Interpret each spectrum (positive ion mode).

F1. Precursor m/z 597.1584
{"m_z": [136.062,97.029,268.105,462.103,330.061,250.095,348.072], "abundance": [100,52,26,16,10,8,3], "annotation": ["C5H6N5+","C5H5O2+","","","C10H13N5O6P+","C10H12N5O3+",""]}
What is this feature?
[M+H]+ of C20H25N10O10P; a weak lead is Nc1ncnc2c1ncn2C1OC(COP(=O)(O)OC2C(CO)OC(n3cnc4c(N)ncnc43)C2O)C(O)C1O or something close to it. Class: Purine nucleotides. Observed at 275 s.
Candidates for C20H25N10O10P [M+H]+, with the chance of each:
Nc1ncnc2c1ncn2C1OC(COP(=O)(O)OC2C(CO)OC(n3cnc4c(N)ncnc43)C2O)C(O)C1O (32%)
Nc1ncnc2c1ncn2C1OC(COP(=O)(O)OC2C(O)C(CO)OC2n2cnc3c(N)ncnc32)C(O)C1O (10%)
Nc1ncnc2c1ncn2C1OC(COP(=O)(O)OCC2OC(n3cnc4c(N)ncnc43)C(O)C2O)C(O)C1O (4%)
COC1OC(n2cnc3c(N)ncnc32)C(O)C1OP(=O)(O)OCC1OC(n2cnc3c(N)ncnc32)C(O)C1O (4%)
none of these (50%)

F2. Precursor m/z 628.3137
{"m_z": [628.313,244.166,104.054,70.066,314.118,129.103,226.156,84.082,147.113,101.108,130.087,56.051,513.026,356.326,365.197], "abundance": [100,94,73,58,53,33,24,22,22,10,10,9,7,5,5], "annotation": ["precursor","C11H22N3O3+","C4H10NS+","C4H8N+","","C6H13N2O+","C11H20N3O2+","C5H10N+","C6H15N2O2+","C5H13N2+","C6H12NO2+","C3H6N+","","",""]}
What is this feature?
C27H46N7O8S+; most likely C27H45N7O8S as [M+H]+. No structure assigned. Observed at 276 s.
Candidates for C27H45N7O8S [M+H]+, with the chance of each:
CSCCC(NC(=O)C(C)NC(=O)C1CCC(=O)N1)C(=O)NC(C)C(=O)N1CCCC1C(=O)NC(CCCCN)C(=O)O (in silico) (14%)
none of these (86%)

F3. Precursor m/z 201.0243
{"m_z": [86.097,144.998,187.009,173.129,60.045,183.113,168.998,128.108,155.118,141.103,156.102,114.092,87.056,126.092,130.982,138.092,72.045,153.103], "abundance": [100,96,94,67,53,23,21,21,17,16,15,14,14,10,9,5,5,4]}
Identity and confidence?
Precursor loses CH4O to 168.998. Formula: undetermined. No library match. Observed at 277 s.

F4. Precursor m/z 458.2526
{"m_z": [458.252,70.066,254.162,112.087,272.172,157.109,441.226,302.151,255.145,237.135,195.113,209.140,440.240,110.072,129.103,86.097,84.081,115.087], "abundance": [100,73,32,26,21,21,21,17,11,7,7,7,6,6,6,4,4,4], "annotation": ["precursor","C4H8N+","C11H20N5O2+","C5H10N3+","C11H22N5O3+","C6H13N4O+","C22H29N6O4+ (NH3 lost)","C16H20N3O3+","C11H19N4O3+","C11H17N4O2+","C10H15N2O2+","C10H17N4O+","","C5H8N3+","C6H13N2O+","C5H12N+","C5H10N+","C5H11N2O+"]}
Which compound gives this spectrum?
Likely NC(N)=NCCCC(N)C(=O)N1CCCC1C(=O)NC(Cc1c[nH]c2ccccc12)C(=O)O or a close isomer (C22H31N7O4, [M+H]+). Observed at 283 s.
Candidates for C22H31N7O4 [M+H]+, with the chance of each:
NC(N)=NCCCC(N)C(=O)N1CCCC1C(=O)NC(Cc1c[nH]c2ccccc12)C(=O)O (73%)
none of these (27%)

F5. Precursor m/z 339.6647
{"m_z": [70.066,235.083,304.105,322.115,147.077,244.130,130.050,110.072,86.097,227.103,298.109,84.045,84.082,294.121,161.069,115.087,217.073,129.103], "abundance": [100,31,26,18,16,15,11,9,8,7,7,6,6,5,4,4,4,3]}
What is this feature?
Fragments with one fitting formula: 130.050 C5H8NO3+, 110.072 C5H8N3+, 86.097 C5H12N+, 84.082 C5H10N+, 84.045 C4H6NO+. Formula: undetermined. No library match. Observed at 286 s.

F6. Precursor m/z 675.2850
{"m_z": [332.146,70.066,185.093,235.093,245.077,72.082,157.098,217.082,461.413,473.470,506.667,434.057,148.060,102.056,600.939,392.793,629.544,623.681], "abundance": [100,96,31,31,18,15,13,5,4,4,4,4,4,4,4,4,4,3], "annotation": ["C13H22N3O7+","C4H8N+","C8H13N2O3+","C8H15N2O6+","C9H13N2O6+","C4H10N+","C7H13N2O2+","C8H13N2O5+","","","","","","","","","",""]}
Identity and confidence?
C27H43N6O14+; most likely C27H42N6O14 as [M+H]+. No structure assigned. Observed at 287 s.
Candidates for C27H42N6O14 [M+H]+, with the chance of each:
CC(C)C(NC(=O)C(CC(=O)O)NC(=O)C(N)CCC(=O)O)C(=O)N1CCCC1C(=O)NC(CO)C(=O)NC(CCC(=O)O)C(=O)O (in silico) (10%)
none of these (90%)

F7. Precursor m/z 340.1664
{"m_z": [70.066,304.105,235.083,244.130,147.077,322.115,130.050,298.108,305.108,227.103,84.045,86.097,110.072,71.069,217.073,236.087,323.118,115.087], "abundance": [100,31,26,17,16,13,10,9,8,8,7,7,6,5,5,4,3,3], "annotation": ["C4H8N+","","","","C5H11N2O3+","","C5H8NO3+","","","","C4H6NO+","C5H12N+","C5H8N3+","","","","",""]}
Which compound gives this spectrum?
Ion formula probably C19H22N3O3+. Observed at 289 s.

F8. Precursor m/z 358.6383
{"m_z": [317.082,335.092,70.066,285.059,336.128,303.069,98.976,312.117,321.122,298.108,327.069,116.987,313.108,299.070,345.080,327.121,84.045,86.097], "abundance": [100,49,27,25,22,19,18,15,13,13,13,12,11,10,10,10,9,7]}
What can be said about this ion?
Fragments with one fitting formula: 86.097 C5H12N+, 84.045 C4H6NO+. Formula: undetermined. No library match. Observed at 290 s.

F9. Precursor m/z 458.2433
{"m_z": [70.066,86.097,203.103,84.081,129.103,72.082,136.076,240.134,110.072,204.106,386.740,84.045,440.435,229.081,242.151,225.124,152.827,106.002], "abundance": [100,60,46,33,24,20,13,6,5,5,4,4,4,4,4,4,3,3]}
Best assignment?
Fragments with one fitting formula: 136.076 C8H10NO+, 129.103 C6H13N2O+, 110.072 C5H8N3+, 86.097 C5H12N+, 84.081 C5H10N+. Often a marker: 86.097 (leucine or isoleucine immonium), 84.081 (lysine or pipecolate immonium); isomers are possible. Formula: undetermined. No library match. Observed at 293 s.

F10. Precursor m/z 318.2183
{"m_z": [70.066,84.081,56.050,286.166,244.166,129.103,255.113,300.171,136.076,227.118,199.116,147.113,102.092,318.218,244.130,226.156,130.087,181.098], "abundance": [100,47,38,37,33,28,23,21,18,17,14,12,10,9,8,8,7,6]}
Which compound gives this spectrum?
Fragments with one fitting formula: 147.113 C6H15N2O2+, 136.076 C8H10NO+, 130.087 C6H12NO2+, 129.103 C6H13N2O+, 102.092 C5H12NO+, 84.081 C5H10N+. Often a marker: 136.076 (tyrosine immonium), 84.081 (lysine or pipecolate immonium); isomers are possible. Formula: undetermined. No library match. Observed at 294 s.

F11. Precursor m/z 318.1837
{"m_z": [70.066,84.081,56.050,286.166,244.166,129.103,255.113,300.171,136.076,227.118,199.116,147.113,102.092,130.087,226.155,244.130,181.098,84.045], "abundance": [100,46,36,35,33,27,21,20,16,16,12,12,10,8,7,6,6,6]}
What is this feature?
Fragments with one fitting formula: 147.113 C6H15N2O2+, 136.076 C8H10NO+, 130.087 C6H12NO2+, 129.103 C6H13N2O+, 102.092 C5H12NO+, 84.081 C5H10N+, 84.045 C4H6NO+. Often a marker: 136.076 (tyrosine immonium), 84.081 (lysine or pipecolate immonium); isomers are possible. Formula: undetermined. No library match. Observed at 294 s.

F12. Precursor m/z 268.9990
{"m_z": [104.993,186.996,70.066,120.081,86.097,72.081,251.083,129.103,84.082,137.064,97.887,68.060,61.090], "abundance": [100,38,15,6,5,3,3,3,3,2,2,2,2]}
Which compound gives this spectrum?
Probably not a sample metabolite as such: salt cluster ion, C6H9O6Na4+. Observed at 296 s.

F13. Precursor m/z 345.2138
{"m_z": [72.082,86.097,285.059,303.069,313.108,129.103,70.066,98.976,175.108,157.098,327.069,171.113,84.081,323.168,255.066,116.986,110.072,331.118], "abundance": [100,74,64,63,51,42,42,39,39,31,24,21,21,17,16,15,13,12], "annotation": ["C4H10N+","C5H12N+","","","","C6H13N2O+","C4H8N+","","C7H15N2O3+","C7H13N2O2+","","C8H15N2O2+","C5H10N+","","","","C5H8N3+",""]}
Best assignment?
Ion formula probably C15H29N4O5+. A better scan would help confirm this. Observed at 297 s.

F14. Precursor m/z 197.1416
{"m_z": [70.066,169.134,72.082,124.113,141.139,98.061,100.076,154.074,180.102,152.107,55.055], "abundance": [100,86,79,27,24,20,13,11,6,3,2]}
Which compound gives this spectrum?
Fragments with one fitting formula: 169.134 C9H17N2O+, 141.139 C8H17N2+, 124.113 C8H14N+, 100.076 C5H10NO+, 98.061 C5H8NO+. Formula: undetermined. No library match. Observed at 303 s.

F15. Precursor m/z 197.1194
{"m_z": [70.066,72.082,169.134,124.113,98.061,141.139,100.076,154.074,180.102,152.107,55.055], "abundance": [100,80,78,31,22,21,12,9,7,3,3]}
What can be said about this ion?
Formula: undetermined. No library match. Observed at 304 s.

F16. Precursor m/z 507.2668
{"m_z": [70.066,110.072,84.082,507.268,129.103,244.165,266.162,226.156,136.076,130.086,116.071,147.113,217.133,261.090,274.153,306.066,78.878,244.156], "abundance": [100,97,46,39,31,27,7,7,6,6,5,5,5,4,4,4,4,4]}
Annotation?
Fragments with one fitting formula: 147.113 C6H15N2O2+, 136.076 C8H10NO+, 130.086 C6H12NO2+, 129.103 C6H13N2O+, 116.071 C5H10NO2+, 110.072 C5H8N3+. Often a marker: 110.072 (histidine immonium); isomers are possible. Formula: undetermined. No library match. Observed at 306 s.

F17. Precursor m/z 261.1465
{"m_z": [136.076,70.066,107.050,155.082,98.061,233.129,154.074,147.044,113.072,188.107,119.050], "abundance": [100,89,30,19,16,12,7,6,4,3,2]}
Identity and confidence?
Fragments with one fitting formula: 155.082 C7H11N2O2+, 107.050 C7H7O+, 98.061 C5H8NO+. Formula: undetermined. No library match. Observed at 306 s.

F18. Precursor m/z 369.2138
{"m_z": [223.145,167.155,195.150,369.214,70.066,98.097,272.161,159.077,84.082,136.076,86.097,129.103,110.072,306.704,296.167,130.050,72.082,217.232], "abundance": [100,83,79,70,59,53,37,33,29,16,16,6,6,5,4,4,4,4], "annotation": ["C12H19N2O2+","C10H19N2+","C11H19N2O+","precursor","C4H8N+","C6H12N+","C12H22N3O4+ (C5H7NO lost)","C6H11N2O3+","C5H10N+","C8H10NO+","C5H12N+","C6H13N2O+","C5H8N3+","","","C5H8NO3+","C4H10N+",""]}
Best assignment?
Ion formula probably C17H29N4O5+. Observed at 306 s.

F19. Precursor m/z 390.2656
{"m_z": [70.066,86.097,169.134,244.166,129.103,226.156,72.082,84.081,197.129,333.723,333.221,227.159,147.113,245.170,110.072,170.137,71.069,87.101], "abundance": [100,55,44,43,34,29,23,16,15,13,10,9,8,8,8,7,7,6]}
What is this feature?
Fragments with one fitting formula: 169.134 C9H17N2O+, 147.113 C6H15N2O2+, 129.103 C6H13N2O+, 110.072 C5H8N3+, 86.097 C5H12N+, 84.081 C5H10N+. Often a marker: 86.097 (leucine or isoleucine immonium), 84.081 (lysine or pipecolate immonium); isomers are possible. Formula: undetermined. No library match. Observed at 308 s.

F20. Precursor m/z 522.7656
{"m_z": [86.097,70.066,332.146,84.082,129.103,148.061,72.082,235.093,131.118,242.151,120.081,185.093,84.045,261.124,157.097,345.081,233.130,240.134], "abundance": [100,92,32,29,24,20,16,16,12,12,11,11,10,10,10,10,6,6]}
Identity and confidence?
Fragments with one fitting formula: 157.097 C7H13N2O2+, 148.061 C5H10NO4+, 131.118 C6H15N2O+, 129.103 C6H13N2O+, 120.081 C8H10N+, 86.097 C5H12N+, 84.082 C5H10N+, 84.045 C4H6NO+. Often a marker: 86.097 (leucine or isoleucine immonium), 84.082 (lysine or pipecolate immonium); isomers are possible. Formula: undetermined. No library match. Observed at 308 s.

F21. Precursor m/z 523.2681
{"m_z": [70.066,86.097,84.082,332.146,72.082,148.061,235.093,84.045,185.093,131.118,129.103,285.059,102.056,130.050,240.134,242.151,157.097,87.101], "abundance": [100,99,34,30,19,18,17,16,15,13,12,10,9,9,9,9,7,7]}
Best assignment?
Fragments with one fitting formula: 157.097 C7H13N2O2+, 148.061 C5H10NO4+, 131.118 C6H15N2O+, 130.050 C5H8NO3+, 129.103 C6H13N2O+, 102.056 C4H8NO2+, 86.097 C5H12N+, 84.082 C5H10N+, 84.045 C4H6NO+. Often a marker: 86.097 (leucine or isoleucine immonium), 84.082 (lysine or pipecolate immonium), 84.045 (glutamate or glutamine fragment); isomers are possible. Formula: undetermined. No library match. Observed at 309 s.

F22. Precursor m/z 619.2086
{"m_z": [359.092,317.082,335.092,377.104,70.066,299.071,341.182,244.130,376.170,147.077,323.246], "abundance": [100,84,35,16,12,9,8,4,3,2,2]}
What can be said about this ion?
Ranked ion formulas (unconfirmed): C28H35N4O10S+ (score 0.12, explains 77%). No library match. Observed at 310 s.

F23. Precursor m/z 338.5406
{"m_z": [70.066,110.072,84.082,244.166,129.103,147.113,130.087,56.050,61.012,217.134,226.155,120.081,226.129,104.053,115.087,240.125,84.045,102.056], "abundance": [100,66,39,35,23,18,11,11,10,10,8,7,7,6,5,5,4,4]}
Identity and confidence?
Fragments with one fitting formula: 130.087 C6H12NO2+, 129.103 C6H13N2O+, 120.081 C8H10N+, 115.087 C5H11N2O+, 110.072 C5H8N3+, 84.082 C5H10N+. Often a marker: 110.072 (histidine immonium), 84.082 (lysine or pipecolate immonium); isomers are possible. Formula: undetermined. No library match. Observed at 312 s.

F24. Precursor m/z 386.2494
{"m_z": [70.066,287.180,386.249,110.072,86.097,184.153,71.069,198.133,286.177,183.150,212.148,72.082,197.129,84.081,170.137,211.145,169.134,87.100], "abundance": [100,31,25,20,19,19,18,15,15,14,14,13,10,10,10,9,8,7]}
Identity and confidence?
C18H33N4O5+; most likely C18H32N4O5 as [M+H]+. No structure assigned. What was isolated is the M+1 isotope of that ion. Observed at 315 s.

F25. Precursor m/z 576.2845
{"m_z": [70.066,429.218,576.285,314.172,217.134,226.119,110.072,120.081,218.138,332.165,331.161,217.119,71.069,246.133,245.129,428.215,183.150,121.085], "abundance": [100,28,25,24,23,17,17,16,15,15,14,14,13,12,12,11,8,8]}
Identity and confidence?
Fragments with one fitting formula: 120.081 C8H10N+, 110.072 C5H8N3+. Often a marker: 120.081 (phenylalanine immonium), 110.072 (histidine immonium); isomers are possible. Formula: undetermined. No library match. Observed at 316 s.

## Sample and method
Organism: Pseudomonas putida
Instrument: Q Exactive
Preparation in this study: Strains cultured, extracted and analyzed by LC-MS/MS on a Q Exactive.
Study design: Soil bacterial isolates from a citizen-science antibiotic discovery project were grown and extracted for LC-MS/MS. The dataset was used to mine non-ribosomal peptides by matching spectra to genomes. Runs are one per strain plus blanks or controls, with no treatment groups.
Strain: 16YSM-E48
Project: Tiny Earth JGI strains Batch 1
